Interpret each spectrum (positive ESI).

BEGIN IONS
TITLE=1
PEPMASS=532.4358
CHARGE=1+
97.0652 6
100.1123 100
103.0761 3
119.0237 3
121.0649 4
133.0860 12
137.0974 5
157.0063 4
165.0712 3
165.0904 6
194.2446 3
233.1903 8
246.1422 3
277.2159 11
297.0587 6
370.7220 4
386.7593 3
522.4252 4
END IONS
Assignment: Best ion formula, uncertain: C33H58NO4+. This scan alone may not settle the call. tR 85.9 min.
Peaks:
m/z 97.0652 C6H9O+
m/z 100.1123 C6H14N+
m/z 165.0904 C10H13O2+
m/z 233.1903 C16H25O+
m/z 277.2159 C18H29O2+

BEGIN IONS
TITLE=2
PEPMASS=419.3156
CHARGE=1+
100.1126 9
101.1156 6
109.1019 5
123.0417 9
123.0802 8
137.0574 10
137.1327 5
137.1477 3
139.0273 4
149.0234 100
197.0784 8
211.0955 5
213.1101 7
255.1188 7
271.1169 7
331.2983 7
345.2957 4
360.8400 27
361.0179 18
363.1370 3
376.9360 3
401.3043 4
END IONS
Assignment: Tentatively Diisononyl phthalate, CC(C)CCCCCCOC(=O)c1ccccc1C(=O)OCCCCCCC(C)C or a related isomer (C26H42O4, [M+H]+). tR 85.2 min.
Chance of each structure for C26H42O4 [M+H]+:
Diisononyl phthalate, CC(C)CCCCCCOC(=O)c1ccccc1C(=O)OCCCCCCC(C)C: 50%
something else: 50%
Peaks:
m/z 109.1019 C8H13+
m/z 123.0802 C8H11O+
m/z 137.1327 C10H17+
m/z 149.0234 C8H5O3+

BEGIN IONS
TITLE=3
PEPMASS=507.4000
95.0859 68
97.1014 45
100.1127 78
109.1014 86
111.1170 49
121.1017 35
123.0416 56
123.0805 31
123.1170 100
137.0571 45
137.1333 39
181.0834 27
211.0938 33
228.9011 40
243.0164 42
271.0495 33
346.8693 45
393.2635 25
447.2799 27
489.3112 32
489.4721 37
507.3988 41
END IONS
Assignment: By mass alone: 137.1333 C10H17+, 123.1170 C9H15+, 123.0805 C8H11O+, 121.1017 C9H13+, 111.1170 C8H15+, 109.1014 C8H13+, 100.1127 C6H14N+, 97.1014 C7H13+, 95.0859 C7H11+. Ranked ion formulas (unconfirmed): C26H55N2O7+ 0.11. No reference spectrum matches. tR 85.6 min.

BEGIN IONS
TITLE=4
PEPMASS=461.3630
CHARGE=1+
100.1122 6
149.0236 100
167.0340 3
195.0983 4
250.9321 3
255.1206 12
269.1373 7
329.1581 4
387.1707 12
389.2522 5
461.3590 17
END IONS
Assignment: Likely formula C29H48O4 ([M+H]+, ion C29H49O4+). Likely class: Benzene and substituted derivatives. This scan alone may not settle the call. tR 85.4 min.
Chance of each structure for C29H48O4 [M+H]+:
1-O-decyl 2-O-undecyl benzene-1,2-dicarboxylate, CCCCCCCCCCCOC(=O)c1ccccc1C(=O)OCCCCCCCCCC: 13%
2-henicosoxycarbonylbenzoic acid, CCCCCCCCCCCCCCCCCCCCCOC(=O)c1ccccc1C(=O)O: 8%
something else: 79%
Peaks:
m/z 149.0236 C8H5O3+
m/z 461.3590 precursor

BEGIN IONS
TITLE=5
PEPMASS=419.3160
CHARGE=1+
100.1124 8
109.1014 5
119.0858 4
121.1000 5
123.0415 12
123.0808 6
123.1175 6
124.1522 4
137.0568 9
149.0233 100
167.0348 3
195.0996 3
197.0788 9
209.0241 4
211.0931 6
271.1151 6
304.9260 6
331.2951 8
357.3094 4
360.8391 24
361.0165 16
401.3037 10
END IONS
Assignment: Tentatively Diisononyl phthalate, CC(C)CCCCCCOC(=O)c1ccccc1C(=O)OCCCCCCC(C)C or a related isomer (C26H42O4, [M+H]+). tR 86.2 min.
Chance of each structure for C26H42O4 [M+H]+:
Diisononyl phthalate, CC(C)CCCCCCOC(=O)c1ccccc1C(=O)OCCCCCCC(C)C: 50%
something else: 50%
Peaks:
m/z 109.1014 C8H13+
m/z 119.0858 C9H11+
m/z 123.0808 C8H11O+
m/z 123.1175 C9H15+
m/z 149.0233 C8H5O3+

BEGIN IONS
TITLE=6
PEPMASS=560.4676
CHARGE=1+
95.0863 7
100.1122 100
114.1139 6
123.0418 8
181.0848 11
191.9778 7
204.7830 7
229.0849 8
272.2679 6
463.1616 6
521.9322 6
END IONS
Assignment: Ion formula C35H62NO4+; adduct and structure open. This scan alone may not settle the call. tR 86.5 min.
Peaks:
m/z 95.0863 C7H11+
m/z 100.1122 C6H14N+

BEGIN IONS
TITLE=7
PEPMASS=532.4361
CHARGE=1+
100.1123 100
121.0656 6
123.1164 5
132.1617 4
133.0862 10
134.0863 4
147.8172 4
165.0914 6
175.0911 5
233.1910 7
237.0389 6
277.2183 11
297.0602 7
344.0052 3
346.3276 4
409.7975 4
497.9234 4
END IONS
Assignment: Best ion formula, uncertain: C33H58NO4+. This scan alone may not settle the call. tR 86.9 min.
Peaks:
m/z 100.1123 C6H14N+
m/z 121.0656 C8H9O+
m/z 123.1164 C9H15+
m/z 165.0914 C10H13O2+
m/z 233.1910 C16H25O+

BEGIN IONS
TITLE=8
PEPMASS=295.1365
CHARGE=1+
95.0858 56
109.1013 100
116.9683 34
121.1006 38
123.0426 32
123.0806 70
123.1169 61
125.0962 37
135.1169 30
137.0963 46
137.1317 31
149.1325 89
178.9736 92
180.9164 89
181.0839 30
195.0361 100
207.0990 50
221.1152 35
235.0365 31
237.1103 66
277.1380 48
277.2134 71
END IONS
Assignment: Likely siloxane background ion. This scan alone may not settle the call. tR 86.7 min.

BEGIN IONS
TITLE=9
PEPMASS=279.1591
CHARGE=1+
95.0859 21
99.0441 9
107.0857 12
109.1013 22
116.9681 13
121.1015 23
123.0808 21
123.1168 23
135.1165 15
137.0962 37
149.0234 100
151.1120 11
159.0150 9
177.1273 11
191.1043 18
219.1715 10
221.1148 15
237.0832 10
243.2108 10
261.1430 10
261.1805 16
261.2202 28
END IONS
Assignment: Tentatively Dibutyl phthalate, CCCCOC(=O)c1ccccc1C(=O)OCCCC or a related isomer (C16H22O4, [M+H]+). Likely class: Benzene and substituted derivatives. tR 86.4 min.
Chance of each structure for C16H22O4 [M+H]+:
Dibutyl phthalate, CCCCOC(=O)c1ccccc1C(=O)OCCCC: 7%
Octyl hydrogen phthalate, CCCCCCCCOC(=O)c1ccccc1C(=O)O: 4%
something else: 89%
Peaks:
m/z 95.0859 C7H11+
m/z 99.0441 C5H7O2+
m/z 107.0857 C8H11+
m/z 109.1013 C8H13+
m/z 121.1015 C9H13+
m/z 123.0808 C8H11O+
m/z 123.1168 C9H15+
m/z 135.1165 C10H15+
m/z 137.0962 C9H13O+
m/z 149.0234 C8H5O3+
m/z 151.1120 C10H15O+
m/z 177.1273 C12H17O+

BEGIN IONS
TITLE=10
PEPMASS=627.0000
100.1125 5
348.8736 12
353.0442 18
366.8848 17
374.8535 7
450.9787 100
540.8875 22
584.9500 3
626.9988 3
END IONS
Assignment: Likely inorganic or metal-containing ion. tR 86.8 min.

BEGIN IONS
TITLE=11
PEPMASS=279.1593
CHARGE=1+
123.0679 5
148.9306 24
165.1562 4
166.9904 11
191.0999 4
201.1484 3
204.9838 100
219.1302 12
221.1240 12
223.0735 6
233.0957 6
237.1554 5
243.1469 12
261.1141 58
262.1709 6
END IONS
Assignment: Ion formula C16H23O4+; adduct and structure open. This scan alone may not settle the call. Some main peaks are unassigned, so the spectrum may be mixed. tR 85.4 min.

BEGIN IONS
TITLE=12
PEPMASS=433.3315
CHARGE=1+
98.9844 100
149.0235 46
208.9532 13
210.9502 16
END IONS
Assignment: Best ion formula, uncertain: C27H45O4+. Some main peaks are unassigned, so the spectrum may be mixed. tR 85.4 min.

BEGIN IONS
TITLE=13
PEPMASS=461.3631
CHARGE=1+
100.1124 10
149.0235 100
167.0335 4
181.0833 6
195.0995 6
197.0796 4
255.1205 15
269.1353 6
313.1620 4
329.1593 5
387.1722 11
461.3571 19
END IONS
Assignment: Likely formula C29H48O4 ([M+H]+, ion C29H49O4+). Likely class: Benzene and substituted derivatives. This scan alone may not settle the call. tR 86.5 min.
Chance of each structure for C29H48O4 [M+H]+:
1-O-decyl 2-O-undecyl benzene-1,2-dicarboxylate, CCCCCCCCCCCOC(=O)c1ccccc1C(=O)OCCCCCCCCCC: 13%
2-henicosoxycarbonylbenzoic acid, CCCCCCCCCCCCCCCCCCCCCOC(=O)c1ccccc1C(=O)O: 8%
something else: 79%
Peaks:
m/z 149.0235 C8H5O3+
m/z 167.0335 C8H7O4+

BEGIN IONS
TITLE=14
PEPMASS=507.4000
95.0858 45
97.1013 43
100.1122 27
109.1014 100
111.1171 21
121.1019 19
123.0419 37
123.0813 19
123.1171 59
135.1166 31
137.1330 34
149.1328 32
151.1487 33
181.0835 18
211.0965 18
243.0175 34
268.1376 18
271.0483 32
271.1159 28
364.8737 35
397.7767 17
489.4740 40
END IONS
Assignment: By mass alone: 151.1487 C11H19+, 149.1328 C11H17+, 137.1330 C10H17+, 135.1166 C10H15+, 123.1171 C9H15+, 123.0813 C8H11O+, 121.1019 C9H13+, 111.1171 C8H15+, 109.1014 C8H13+, 100.1122 C6H14N+, 97.1013 C7H13+, 95.0858 C7H11+. No formula scored well. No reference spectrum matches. tR 86.9 min.

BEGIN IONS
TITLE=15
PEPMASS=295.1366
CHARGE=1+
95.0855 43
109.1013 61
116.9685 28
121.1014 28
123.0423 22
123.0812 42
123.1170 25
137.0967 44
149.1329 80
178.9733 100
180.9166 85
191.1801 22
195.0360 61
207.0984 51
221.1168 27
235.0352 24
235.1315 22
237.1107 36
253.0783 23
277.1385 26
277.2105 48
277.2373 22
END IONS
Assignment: Likely siloxane background ion. This scan alone may not settle the call. tR 85.7 min.

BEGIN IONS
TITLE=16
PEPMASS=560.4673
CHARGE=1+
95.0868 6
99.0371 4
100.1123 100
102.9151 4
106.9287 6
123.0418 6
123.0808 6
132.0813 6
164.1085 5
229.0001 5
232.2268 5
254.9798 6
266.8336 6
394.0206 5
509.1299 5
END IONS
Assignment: Best ion formula, uncertain: C35H62NO4+. This scan alone may not settle the call. tR 85.5 min.
Peaks:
m/z 100.1123 C6H14N+
m/z 123.0808 C8H11O+
m/z 132.0813 C9H10N+
m/z 232.2268 C13H30NO2+

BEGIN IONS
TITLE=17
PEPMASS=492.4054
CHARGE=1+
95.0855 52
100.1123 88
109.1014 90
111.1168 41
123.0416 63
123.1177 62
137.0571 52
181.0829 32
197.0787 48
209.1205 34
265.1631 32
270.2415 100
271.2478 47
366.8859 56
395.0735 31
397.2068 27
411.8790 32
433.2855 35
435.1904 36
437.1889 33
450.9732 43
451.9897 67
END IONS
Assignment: Best ion formula, uncertain: C30H54NO4+. Some main peaks are unassigned, so the spectrum may be mixed. tR 85.9 min.

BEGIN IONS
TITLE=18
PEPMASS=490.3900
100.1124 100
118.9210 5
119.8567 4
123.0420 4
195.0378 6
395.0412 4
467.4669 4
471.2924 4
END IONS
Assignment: Best ion formula, uncertain: C30H52NO4+. This scan alone may not settle the call. tR 86.0 min.
Peaks:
m/z 100.1124 C6H14N+

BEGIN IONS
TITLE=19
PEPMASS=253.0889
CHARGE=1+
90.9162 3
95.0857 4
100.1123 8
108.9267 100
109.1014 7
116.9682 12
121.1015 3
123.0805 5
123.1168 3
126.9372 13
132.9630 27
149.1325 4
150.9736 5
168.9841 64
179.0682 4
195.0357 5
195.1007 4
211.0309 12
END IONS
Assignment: By mass alone: 123.0805 C8H11O+, 109.1014 C8H13+. No formula scored well. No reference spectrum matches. tR 85.7 min.

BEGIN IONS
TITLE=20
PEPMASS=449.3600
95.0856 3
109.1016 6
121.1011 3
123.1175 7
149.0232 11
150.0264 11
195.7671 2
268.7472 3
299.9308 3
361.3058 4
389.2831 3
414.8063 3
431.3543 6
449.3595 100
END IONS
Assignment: By mass alone: 123.1175 C9H15+, 121.1011 C9H13+, 109.1016 C8H13+, 95.0856 C7H11+. No formula scored well. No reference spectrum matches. tR 87.1 min.

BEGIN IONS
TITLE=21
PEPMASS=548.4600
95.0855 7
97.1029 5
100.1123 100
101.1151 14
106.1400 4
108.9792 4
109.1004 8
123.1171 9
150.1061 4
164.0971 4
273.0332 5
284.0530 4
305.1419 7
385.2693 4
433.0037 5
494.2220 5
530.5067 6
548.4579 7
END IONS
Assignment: By mass alone: 123.1171 C9H15+, 100.1123 C6H14N+, 95.0855 C7H11+. No formula scored well. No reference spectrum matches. tR 85.4 min.

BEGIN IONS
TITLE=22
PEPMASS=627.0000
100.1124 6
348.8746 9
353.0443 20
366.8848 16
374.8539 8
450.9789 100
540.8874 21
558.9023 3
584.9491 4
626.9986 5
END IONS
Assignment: Likely inorganic or metal-containing ion. tR 85.6 min.

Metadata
Organism: Mus musculus
MS platform: LTQ Orbitrap Velos
Sample: time: 1 days; material: lung; method: lipidomics LC-MS/MS positive mode, LTQ Orbitrap Velos
Title: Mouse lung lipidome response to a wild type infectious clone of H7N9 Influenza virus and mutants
